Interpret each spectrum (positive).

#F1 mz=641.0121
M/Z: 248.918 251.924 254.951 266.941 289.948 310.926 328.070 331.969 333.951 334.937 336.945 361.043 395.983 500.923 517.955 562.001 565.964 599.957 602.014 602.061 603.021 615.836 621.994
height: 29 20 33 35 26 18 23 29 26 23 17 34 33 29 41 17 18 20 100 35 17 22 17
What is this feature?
Likely inorganic or metal-containing ion. It comes off at 0.7 min.

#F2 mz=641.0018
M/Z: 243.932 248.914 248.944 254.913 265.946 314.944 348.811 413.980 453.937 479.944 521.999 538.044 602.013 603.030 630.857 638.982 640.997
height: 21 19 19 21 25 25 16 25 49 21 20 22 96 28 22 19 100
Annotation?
Likely inorganic or metal-containing ion. It comes off at 1.2 min.

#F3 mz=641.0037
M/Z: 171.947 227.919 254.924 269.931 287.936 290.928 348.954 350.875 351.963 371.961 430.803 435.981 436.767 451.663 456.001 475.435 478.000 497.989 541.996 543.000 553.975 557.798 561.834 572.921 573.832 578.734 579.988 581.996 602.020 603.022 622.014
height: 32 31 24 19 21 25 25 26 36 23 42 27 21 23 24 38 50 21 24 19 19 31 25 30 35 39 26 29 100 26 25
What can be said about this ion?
Likely inorganic or metal-containing ion. It comes off at 1.4 min.

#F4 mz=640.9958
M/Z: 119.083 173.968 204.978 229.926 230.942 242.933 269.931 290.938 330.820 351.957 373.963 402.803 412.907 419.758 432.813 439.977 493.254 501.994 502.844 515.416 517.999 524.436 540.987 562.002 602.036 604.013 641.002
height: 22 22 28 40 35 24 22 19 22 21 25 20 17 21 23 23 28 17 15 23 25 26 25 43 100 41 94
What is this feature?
Likely inorganic or metal-containing ion. It comes off at 1.5 min.

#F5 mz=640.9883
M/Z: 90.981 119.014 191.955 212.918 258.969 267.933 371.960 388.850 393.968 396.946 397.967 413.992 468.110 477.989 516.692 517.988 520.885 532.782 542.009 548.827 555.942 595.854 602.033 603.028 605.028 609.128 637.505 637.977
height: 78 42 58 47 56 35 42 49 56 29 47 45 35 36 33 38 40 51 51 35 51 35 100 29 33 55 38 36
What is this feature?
Likely inorganic or metal-containing ion. It comes off at 1.7 min.

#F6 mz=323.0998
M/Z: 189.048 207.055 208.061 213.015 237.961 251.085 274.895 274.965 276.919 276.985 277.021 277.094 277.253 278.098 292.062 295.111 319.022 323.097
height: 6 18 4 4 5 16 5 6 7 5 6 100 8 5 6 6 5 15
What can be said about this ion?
Tentatively CC(C)(C)c1onc(OCP(=O)(O)O)c1CC(N)C(=O)O (C11H19N2O7P, [M+H]+). This scan alone may not settle the call. It comes off at 1.9 min.
Ranked candidates for C11H19N2O7P [M+H]+: CC(C)(C)c1onc(OCP(=O)(O)O)c1CC(N)C(=O)O: 0.60 | none of these: 0.40
Peak assignments: 323.097 precursor | 277.094 C10H18N2O5P+ | 213.015 C5H10O7P+

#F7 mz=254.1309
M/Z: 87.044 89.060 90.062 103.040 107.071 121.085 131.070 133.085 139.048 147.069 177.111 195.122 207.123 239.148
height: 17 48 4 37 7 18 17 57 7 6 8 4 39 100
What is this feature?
No confident formula. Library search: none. It comes off at 1.9 min.

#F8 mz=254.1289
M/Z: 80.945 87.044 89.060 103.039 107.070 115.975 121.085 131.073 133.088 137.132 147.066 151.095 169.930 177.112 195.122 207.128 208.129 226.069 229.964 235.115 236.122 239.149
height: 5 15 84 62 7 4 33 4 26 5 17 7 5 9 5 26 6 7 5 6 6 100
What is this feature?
No confident formula. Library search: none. It comes off at 1.9 min.

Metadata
Organism: Homo sapiens
Mass spectrometer: maXis impact HD
Preparation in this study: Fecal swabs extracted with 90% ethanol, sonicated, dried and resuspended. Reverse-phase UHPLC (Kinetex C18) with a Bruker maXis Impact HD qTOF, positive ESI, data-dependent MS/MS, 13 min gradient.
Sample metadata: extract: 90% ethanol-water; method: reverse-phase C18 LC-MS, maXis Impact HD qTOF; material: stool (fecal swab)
Title: American Gut Phase 1 - Metabolomics
